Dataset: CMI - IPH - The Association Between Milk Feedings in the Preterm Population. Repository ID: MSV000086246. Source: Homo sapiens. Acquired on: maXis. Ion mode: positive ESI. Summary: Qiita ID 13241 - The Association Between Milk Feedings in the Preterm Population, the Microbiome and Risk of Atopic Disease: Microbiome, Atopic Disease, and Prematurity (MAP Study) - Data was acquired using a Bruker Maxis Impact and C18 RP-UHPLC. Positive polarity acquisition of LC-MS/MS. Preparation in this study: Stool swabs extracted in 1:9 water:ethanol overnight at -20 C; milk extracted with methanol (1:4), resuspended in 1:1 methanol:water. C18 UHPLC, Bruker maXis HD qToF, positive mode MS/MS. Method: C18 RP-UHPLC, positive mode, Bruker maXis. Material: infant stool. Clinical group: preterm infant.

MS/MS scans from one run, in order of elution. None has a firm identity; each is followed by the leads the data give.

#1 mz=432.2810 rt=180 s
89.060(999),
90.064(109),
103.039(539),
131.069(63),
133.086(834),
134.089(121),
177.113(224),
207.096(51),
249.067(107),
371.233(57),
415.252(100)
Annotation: Likely Nonaethylene glycol, OCCOCCOCCOCCOCCOCCOCCOCCOCCO (C18H38O10, [M+NH4]+). Likely class: Organooxygen compounds. (p = 0.84).
Candidates for C18H38O10 [M+NH4]+, with the chance of each: Nonaethylene glycol, OCCOCCOCCOCCOCCOCCOCCOCCOCCO: 0.84 | none of these: 0.16

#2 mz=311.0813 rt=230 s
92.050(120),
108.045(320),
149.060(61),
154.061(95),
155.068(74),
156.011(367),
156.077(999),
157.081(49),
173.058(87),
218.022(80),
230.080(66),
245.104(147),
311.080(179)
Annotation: Likely Sulfadimethoxine, COc1cc(NS(=O)(=O)c2ccc(N)cc2)nc(OC)n1 (C12H14N4O4S, [M+H]+). Likely class: Benzene and substituted derivatives. (p = 0.79).
Candidates for C12H14N4O4S [M+H]+, with the chance of each: Sulfadimethoxine, COc1cc(NS(=O)(=O)c2ccc(N)cc2)nc(OC)n1: 0.79 | sulphamoprine, COc1cc(OC)nc(NS(=O)(=O)c2ccc(N)cc2)n1: 0.09 | Sulfadoxine, COc1ncnc(NS(=O)(=O)c2ccc(N)cc2)c1OC: 0.05 | none of these: 0.07

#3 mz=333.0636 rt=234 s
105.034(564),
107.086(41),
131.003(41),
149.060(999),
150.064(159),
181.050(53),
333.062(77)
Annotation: Likely Sulfadimethoxine, COc1cc(NS(=O)(=O)c2ccc(N)cc2)nc(OC)n1 (C12H14N4O4S, [M+Na]+). Likely class: Benzene and substituted derivatives. This ion alone may not settle the call. (p = 0.74)

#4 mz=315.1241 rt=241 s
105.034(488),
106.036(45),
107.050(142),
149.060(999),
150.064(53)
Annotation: Assigned ions: 149.060 C9H9O2+, 105.034 C7H5O+. [M+H]+ of C18H18O5; probably Diethylene glycol dibenzoate, O=C(OCCOCCOC(=O)c1ccccc1)c1ccccc1 or a near isomer. (p = 0.87).
Candidates for C18H18O5 [M+H]+, with the chance of each: Diethylene glycol dibenzoate, O=C(OCCOCCOC(=O)c1ccccc1)c1ccccc1: 0.41 | none of these: 0.59

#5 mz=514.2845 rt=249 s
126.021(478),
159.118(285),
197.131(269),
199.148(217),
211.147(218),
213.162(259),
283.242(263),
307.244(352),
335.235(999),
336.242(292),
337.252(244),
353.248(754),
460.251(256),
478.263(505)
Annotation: Neutral losses: 2 H2O to 478.263, 3 H2O to 460.251. Tentatively 7-oxo-taurodeoxycholate, CC(CCC(=O)NCCS(=O)(=O)O)C1CCC2C3C(=O)CC4CC(O)CCC4(C)C3CC(O)C12C (C26H43NO7S, [M+H]+). Likely class: Steroids and steroid derivatives. (p = 0.67).
Candidates for C26H43NO7S [M+H]+, with the chance of each: 7-oxo-taurodeoxycholate, CC(CCC(=O)NCCS(=O)(=O)O)C1CCC2C3C(=O)CC4CC(O)CCC4(C)C3CC(O)C12C: 0.67 | none of these: 0.33

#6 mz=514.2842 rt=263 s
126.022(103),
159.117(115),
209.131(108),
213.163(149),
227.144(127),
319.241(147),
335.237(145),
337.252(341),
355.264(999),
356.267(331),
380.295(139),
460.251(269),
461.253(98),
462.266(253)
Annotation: Neutral losses: 3 H2O to 460.251. Ion C26H44NO7S+, likely [M+H]+ of C26H43NO7S; structure open. Likely class: Steroids and steroid derivatives. (p = 0.74).
Candidates for C26H43NO7S [M+H]+, with the chance of each: 7-oxo-taurodeoxycholate, CC(CCC(=O)NCCS(=O)(=O)O)C1CCC2C3C(=O)CC4CC(O)CCC4(C)C3CC(O)C12C: 0.09 | CC(CCC(=O)NCCS(=O)(=O)O)C1CCC23C4C(CC(O)C12C)C1(C)CCC(O)CC1CC43O: 0.03 | none of these: 0.88

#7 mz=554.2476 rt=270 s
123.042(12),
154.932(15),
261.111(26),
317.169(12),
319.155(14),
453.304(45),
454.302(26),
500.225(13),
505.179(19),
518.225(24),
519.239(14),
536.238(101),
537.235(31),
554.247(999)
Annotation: Neutral losses: H2O to 536.238, 2 H2O to 518.225.

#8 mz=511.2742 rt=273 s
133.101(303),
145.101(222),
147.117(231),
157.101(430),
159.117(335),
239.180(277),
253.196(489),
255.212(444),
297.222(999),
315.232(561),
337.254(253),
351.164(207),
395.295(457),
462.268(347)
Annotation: Ion C27H43O7S+, likely [M+H]+ of C27H42O7S; structure open. Likely class: Steroids and steroid derivatives. (p = 0.71)

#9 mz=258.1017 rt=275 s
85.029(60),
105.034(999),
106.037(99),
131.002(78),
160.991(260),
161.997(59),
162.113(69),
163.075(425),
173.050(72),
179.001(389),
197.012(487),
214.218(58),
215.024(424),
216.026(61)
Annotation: Low-mass fragments fit 162.113 C7H16NO3+, 85.029 C4H5O2+.

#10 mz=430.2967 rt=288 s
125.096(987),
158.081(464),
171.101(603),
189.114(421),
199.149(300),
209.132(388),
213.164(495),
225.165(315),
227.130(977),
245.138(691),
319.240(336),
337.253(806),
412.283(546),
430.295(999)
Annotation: Tentative composition C26H40NO4+. Likely class: Steroids and steroid derivatives. (p = 0.89)

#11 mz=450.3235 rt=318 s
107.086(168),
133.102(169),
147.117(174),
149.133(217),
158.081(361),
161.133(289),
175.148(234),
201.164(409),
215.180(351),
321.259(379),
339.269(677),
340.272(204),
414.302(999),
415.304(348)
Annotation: Neutral losses: 2 H2O to 414.302. Likely Glycoursodeoxycholic acid, CC(CCC(=O)NCC(=O)O)C1CCC2C3C(O)CC4CC(O)CCC4(C)C3CCC12C (C26H43NO5, [M+H]+). Likely class: Steroids and steroid derivatives. (p = 0.84).
Candidates for C26H43NO5 [M+H]+, with the chance of each: Glycoursodeoxycholic acid, CC(CCC(=O)NCC(=O)O)C1CCC2C3C(O)CC4CC(O)CCC4(C)C3CCC12C: 0.84 | glycodeoxycholic acid, CC(CCC(=O)NCC(=O)O)C1CCC2C3CCC4CC(O)CCC4(C)C3CC(O)C12C: 0.03 | none of these: 0.13

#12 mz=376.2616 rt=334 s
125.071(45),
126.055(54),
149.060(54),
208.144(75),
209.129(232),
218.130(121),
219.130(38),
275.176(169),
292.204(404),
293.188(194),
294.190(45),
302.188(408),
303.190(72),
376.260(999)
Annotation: Tentatively CC(C)(C)C(=O)Nc1cc(NC(=O)C(C)(C)C)cc(NC(=O)C(C)(C)C)c1 (C21H33N3O3, [M+H]+). Likely class: Benzene and substituted derivatives. (p = 0.70).
Candidates for C21H33N3O3 [M+H]+, with the chance of each: CC(C)(C)C(=O)Nc1cc(NC(=O)C(C)(C)C)cc(NC(=O)C(C)(C)C)c1: 0.70 | none of these: 0.30

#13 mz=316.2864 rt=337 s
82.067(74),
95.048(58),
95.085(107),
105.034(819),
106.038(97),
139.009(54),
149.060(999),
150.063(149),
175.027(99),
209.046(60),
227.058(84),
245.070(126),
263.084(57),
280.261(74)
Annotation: Tentative composition C18H38NO3+. The call may need more than this one scan.

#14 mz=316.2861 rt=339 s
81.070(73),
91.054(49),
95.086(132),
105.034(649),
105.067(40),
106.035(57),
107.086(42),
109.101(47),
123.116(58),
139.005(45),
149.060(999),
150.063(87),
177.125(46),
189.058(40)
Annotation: Tentative composition C18H38NO3+.

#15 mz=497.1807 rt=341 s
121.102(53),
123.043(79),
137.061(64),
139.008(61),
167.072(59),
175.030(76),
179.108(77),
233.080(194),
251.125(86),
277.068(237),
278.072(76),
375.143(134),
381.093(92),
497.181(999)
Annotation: Ion C25H30NaO9+, likely [M+Na]+ of C25H30O9; structure open. Likely class: Benzene and substituted derivatives. A better scan would help confirm this. (p = 0.80)

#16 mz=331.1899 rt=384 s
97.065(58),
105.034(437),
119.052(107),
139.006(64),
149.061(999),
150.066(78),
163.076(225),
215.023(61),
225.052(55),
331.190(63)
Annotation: Tentative composition C18H28NaO4+. This ion alone may not settle the call.

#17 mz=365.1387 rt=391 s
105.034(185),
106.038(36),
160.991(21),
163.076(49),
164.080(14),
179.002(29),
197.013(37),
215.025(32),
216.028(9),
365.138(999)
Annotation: Tentatively Di(propylene glycol) dibenzoate, CC(COCC(C)OC(=O)c1ccccc1)OC(=O)c1ccccc1 (C20H22O5, [M+Na]+). Likely class: Benzene and substituted derivatives. (p = 0.55).
Candidates for C20H22O5 [M+Na]+, with the chance of each: Di(propylene glycol) dibenzoate, CC(COCC(C)OC(=O)c1ccccc1)OC(=O)c1ccccc1: 0.55 | 2-(2-benzoyloxypropoxy)propyl benzoate, CC(COC(=O)c1ccccc1)OCC(C)OC(=O)c1ccccc1: 0.16 | 2-(1-benzoyloxypropan-2-yloxy)propyl benzoate, CC(COC(=O)c1ccccc1)OC(C)COC(=O)c1ccccc1: 0.07 | none of these: 0.22

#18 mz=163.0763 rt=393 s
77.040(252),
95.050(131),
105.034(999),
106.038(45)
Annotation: Tentative composition C10H11O2+. A better scan would help confirm this. (p = 0.88).
Candidates, with the chance of each: Benzoylacetone, CC(=O)CC(=O)c1ccccc1 as [M+H]+: 0.28 | 2-hydroxypropyl benzoate, CC(O)COC(=O)c1ccccc1 as [M+H-H2O]+: 0.04 | Allyl benzoate, C=CCOC(=O)c1ccccc1 as [M+H]+: 0.03 | none of these: 0.65

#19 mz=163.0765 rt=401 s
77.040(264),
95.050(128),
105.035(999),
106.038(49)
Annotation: The ion is C10H11O2+. A better scan would help confirm this.

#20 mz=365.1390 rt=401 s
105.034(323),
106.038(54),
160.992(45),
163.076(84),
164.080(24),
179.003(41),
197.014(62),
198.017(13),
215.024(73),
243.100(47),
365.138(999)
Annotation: Tentatively Di(propylene glycol) dibenzoate, CC(COCC(C)OC(=O)c1ccccc1)OC(=O)c1ccccc1 (C20H22O5, [M+Na]+). Likely class: Benzene and substituted derivatives. (p = 0.55).
Candidates for C20H22O5 [M+Na]+, with the chance of each: Di(propylene glycol) dibenzoate, CC(COCC(C)OC(=O)c1ccccc1)OC(=O)c1ccccc1: 0.55 | 2-(2-benzoyloxypropoxy)propyl benzoate, CC(COC(=O)c1ccccc1)OCC(C)OC(=O)c1ccccc1: 0.16 | 2-(1-benzoyloxypropan-2-yloxy)propyl benzoate, CC(COC(=O)c1ccccc1)OC(C)COC(=O)c1ccccc1: 0.07 | none of these: 0.22

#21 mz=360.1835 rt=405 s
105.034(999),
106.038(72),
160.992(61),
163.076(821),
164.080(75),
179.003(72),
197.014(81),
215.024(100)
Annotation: Assigned ions: 163.076 C10H11O2+, 105.034 C7H5O+. Tentatively Di(propylene glycol) dibenzoate, CC(COCC(C)OC(=O)c1ccccc1)OC(=O)c1ccccc1 (C20H22O5, [M+NH4]+). Likely class: Benzene and substituted derivatives. (p = 0.62).
Candidates for C20H22O5 [M+NH4]+, with the chance of each: Di(propylene glycol) dibenzoate, CC(COCC(C)OC(=O)c1ccccc1)OC(=O)c1ccccc1: 0.62 | 2-(2-benzoyloxypropoxy)propyl benzoate, CC(COC(=O)c1ccccc1)OCC(C)OC(=O)c1ccccc1: 0.14 | 2-(1-benzoyloxypropan-2-yloxy)propyl benzoate, CC(COC(=O)c1ccccc1)OC(C)COC(=O)c1ccccc1: 0.06 | 3-(3-benzoyloxypropoxy)propyl benzoate, O=C(OCCCOCCCOC(=O)c1ccccc1)c1ccccc1: 0.04 | none of these: 0.14

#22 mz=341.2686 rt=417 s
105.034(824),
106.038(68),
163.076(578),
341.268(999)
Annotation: Candidate ion formulas, none certain: C20H37O4+, score 0.74. Top candidate: [M+H]+ of C20H36O4.

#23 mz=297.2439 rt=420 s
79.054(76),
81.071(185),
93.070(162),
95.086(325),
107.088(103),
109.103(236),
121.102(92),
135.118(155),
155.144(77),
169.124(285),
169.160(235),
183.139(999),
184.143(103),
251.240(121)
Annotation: Tentative composition C18H33O3+. A better scan would help confirm this. (p = 0.88)

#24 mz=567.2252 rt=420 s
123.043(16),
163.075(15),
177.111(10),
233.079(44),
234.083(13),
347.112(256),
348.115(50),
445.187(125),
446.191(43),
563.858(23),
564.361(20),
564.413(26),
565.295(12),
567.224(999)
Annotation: Main product ions: 445.187 C24H29O8+, 233.079 C11H14NaO4+, 163.075 C10H11O2+. Ion C29H36NaO10+, likely [M+Na]+ of C29H36O10; structure open. (p = 0.80)

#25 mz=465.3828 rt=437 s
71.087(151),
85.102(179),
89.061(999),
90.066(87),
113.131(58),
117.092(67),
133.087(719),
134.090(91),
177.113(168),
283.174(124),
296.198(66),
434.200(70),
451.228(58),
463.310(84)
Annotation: Low-mass fragments fit 133.087 C6H13O3+, 117.092 C6H13O2+, 85.102 C6H13+. Often a marker: 133.087 (polyethylene glycol unit); isomers are possible.

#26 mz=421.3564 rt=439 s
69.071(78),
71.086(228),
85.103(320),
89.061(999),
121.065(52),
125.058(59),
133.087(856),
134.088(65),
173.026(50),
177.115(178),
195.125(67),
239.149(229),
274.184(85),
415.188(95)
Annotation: Low-mass fragments fit 133.087 C6H13O3+, 71.086 C5H11+, 69.071 C5H9+. Often a marker: 133.087 (polyethylene glycol unit); isomers are possible.

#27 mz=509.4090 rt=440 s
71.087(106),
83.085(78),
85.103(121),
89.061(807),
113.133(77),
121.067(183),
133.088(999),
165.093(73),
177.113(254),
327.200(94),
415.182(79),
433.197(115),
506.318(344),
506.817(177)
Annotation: Low-mass fragments fit 113.133 C8H17+, 83.085 C6H11+, 71.087 C5H11+.

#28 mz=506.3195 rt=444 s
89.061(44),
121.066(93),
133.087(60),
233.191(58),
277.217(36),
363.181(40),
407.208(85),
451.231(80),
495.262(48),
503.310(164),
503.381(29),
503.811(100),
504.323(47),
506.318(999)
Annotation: Low-mass fragments fit 121.066 C8H9O+, 89.061 C4H9O2+. Often a marker: 89.061 (polyethylene glycol unit); isomers are possible.

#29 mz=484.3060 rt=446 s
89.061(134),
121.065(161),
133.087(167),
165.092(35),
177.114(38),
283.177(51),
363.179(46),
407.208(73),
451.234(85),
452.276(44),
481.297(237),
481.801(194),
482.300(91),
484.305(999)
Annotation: Low-mass fragments fit 165.092 C10H13O2+, 133.087 C6H13O3+, 121.065 C8H9O+, 89.061 C4H9O2+. Often a marker: 133.087 (polyethylene glycol unit), 89.061 (polyethylene glycol unit); isomers are possible.
